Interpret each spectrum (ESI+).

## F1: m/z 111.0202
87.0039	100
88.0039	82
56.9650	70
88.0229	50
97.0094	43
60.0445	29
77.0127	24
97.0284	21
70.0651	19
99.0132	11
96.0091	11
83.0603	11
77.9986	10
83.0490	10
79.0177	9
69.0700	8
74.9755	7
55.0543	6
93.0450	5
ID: Not annotated. It comes off at 5.1 min.

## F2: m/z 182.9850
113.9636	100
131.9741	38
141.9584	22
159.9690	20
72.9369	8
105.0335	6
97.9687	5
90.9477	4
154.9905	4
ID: Reads as inorganic or metal-containing ion. It comes off at 6.3 min.

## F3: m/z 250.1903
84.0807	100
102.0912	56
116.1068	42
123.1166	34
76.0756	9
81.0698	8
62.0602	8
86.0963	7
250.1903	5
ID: Candidate ion formulas, none certain: C14H24N3O+ (score 0.28, explains 93%). By mass alone: 123.1166 C9H15+, 116.1068 C6H14NO+, 102.0912 C5H12NO+, 86.0963 C5H12N+, 84.0807 C5H10N+, 81.0698 C6H9+, 76.0756 C3H10NO+, 62.0602 C2H8NO+. It comes off at 3.6 min.

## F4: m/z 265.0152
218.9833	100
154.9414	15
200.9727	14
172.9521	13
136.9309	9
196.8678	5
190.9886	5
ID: Reads as metal adduct ion. It comes off at 0.8 min.

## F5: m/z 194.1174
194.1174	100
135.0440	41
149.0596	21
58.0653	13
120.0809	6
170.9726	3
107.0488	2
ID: [M]+ of C11H16NO2; a weak lead is (4-carboxyphenyl)methyl-trimethylazanium, C[N+](C)(C)Cc1ccc(C(=O)O)cc1 or something close to it. It comes off at 3.0 min.
Candidates for C11H16NO2 [M]+, with the chance of each: (4-carboxyphenyl)methyl-trimethylazanium, C[N+](C)(C)Cc1ccc(C(=O)O)cc1: 33%; (3-carboxyphenyl)methyl-trimethylazanium, C[N+](C)(C)Cc1cccc(C(=O)O)c1: 6%; other: 61%
Peaks: 194.1174 precursor; 149.0596 C9H9O2+; 135.0440 C8H7O2+; 120.0809 C8H10N+; 107.0488 C7H7O+; 58.0653 C3H8N+

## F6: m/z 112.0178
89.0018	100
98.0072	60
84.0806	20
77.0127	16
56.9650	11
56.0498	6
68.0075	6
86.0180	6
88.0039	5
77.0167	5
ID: Unknown. It comes off at 0.5 min.

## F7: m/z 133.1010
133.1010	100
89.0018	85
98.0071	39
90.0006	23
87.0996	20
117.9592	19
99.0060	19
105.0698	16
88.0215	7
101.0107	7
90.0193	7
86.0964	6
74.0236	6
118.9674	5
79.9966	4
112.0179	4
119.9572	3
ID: Ion formula C10H13+; adduct and structure open. Possibly formed in the source. Some main peaks are unassigned, so the spectrum may be mixed. It comes off at 5.3 min.

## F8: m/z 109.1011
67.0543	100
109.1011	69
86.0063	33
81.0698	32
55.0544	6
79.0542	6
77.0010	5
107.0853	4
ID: Ion formula probably C8H13+. Possibly formed in the source. It comes off at 5.1 min.
Peaks: 109.1011 precursor; 81.0698 C6H9+; 79.0542 C6H7+; 67.0543 C5H7+; 55.0544 C4H7+

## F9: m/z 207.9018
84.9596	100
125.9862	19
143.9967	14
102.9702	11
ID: Reads as inorganic or metal-containing ion. It comes off at 0.9 min.

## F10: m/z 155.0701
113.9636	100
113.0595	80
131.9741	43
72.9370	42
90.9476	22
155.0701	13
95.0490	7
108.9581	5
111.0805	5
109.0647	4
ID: Ion formula C8H11O3+; adduct and structure open. Some main peaks are unassigned, so the spectrum may be mixed. It comes off at 2.9 min.

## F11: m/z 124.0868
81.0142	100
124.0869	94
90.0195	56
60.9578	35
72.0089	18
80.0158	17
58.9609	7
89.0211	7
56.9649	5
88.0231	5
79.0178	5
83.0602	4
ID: Ion formula probably C6H10N3+. Some main peaks are unassigned, so the spectrum may be mixed. It comes off at 3.5 min.

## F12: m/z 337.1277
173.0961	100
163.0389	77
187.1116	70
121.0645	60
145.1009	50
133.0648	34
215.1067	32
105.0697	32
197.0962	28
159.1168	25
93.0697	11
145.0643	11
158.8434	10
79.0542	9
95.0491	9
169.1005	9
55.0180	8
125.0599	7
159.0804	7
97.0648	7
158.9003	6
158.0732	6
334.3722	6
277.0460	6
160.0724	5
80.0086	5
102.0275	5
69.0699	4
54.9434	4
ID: C17H21O7+; most likely C17H20O7 as [M+H]+. No structure assigned. It comes off at 6.8 min.
Peaks: 215.1067 C14H15O2+; 197.0962 C14H13O+; 187.1116 C13H15O+; 173.0961 C12H13O+; 169.1005 C13H13+; 163.0389 C9H7O3+; 159.1168 C12H15+; 159.0804 C11H11O+; 145.1009 C11H13+; 145.0643 C10H9O+; 133.0648 C9H9O+; 125.0599 C7H9O2+; 121.0645 C8H9O+; 105.0697 C8H9+; 97.0648 C6H9O+; 95.0491 C6H7O+; 93.0697 C7H9+; 79.0542 C6H7+; 69.0699 C5H9+; 55.0180 C3H3O+

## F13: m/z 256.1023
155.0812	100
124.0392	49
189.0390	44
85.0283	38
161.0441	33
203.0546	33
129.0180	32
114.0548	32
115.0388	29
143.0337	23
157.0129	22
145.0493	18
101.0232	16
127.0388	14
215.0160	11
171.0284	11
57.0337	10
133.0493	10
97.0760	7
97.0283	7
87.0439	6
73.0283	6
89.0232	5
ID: Ion formula C8H18NO8+; adduct and structure open. It comes off at 1.2 min.
Peaks: 203.0546 C8H11O6+; 189.0390 C7H9O6+; 171.0284 C7H7O5+; 161.0441 C6H9O5+; 157.0129 C6H5O5+; 145.0493 C6H9O4+; 143.0337 C6H7O4+; 133.0493 C5H9O4+; 129.0180 C5H5O4+; 127.0388 C6H7O3+; 115.0388 C5H7O3+; 101.0232 C4H5O3+; 97.0283 C5H5O2+; 89.0232 C3H5O3+; 87.0439 C4H7O2+; 85.0283 C4H5O2+; 73.0283 C3H5O2+; 57.0337 C3H5O+

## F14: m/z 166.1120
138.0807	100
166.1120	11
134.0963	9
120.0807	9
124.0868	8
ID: Precursor loses C2H4 to 138.0807. By mass alone: 120.0807 C8H10N+. It comes off at 6.9 min.

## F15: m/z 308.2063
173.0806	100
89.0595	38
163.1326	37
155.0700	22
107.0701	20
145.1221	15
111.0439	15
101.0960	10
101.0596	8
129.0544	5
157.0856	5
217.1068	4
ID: Ion formula C14H30NO6+; adduct and structure open. It comes off at 7.9 min.
Peaks: 163.1326 C8H19O3+; 157.0856 C8H13O3+; 155.0700 C8H11O3+; 145.1221 C8H17O2+; 129.0544 C6H9O3+; 111.0439 C6H7O2+; 107.0701 C4H11O3+; 101.0960 C6H13O+; 101.0596 C5H9O2+; 89.0595 C4H9O2+

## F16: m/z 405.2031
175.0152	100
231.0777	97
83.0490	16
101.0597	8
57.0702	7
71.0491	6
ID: Candidate ion formulas, none certain: C19H34O7P+ (score 0.54, explains 82%); C24H30NaO4+ (score 0.25, explains 80%). Top candidate: [M+H]+ of C19H33O7P. Under C19H34O7P+: fragments: 231.0777 C10H16O4P+, 175.0152 C6H8O4P+, 101.0597 C5H9O2+, 83.0490 C5H7O+, 71.0491 C4H7O+, 57.0702 C4H9+. It comes off at 7.4 min.

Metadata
Organism: Nicotiana benthamiana
Acquired on: Q Exactive
Genotype: transient expression of PmSPS1, KOMT1 and CYP719A26
Data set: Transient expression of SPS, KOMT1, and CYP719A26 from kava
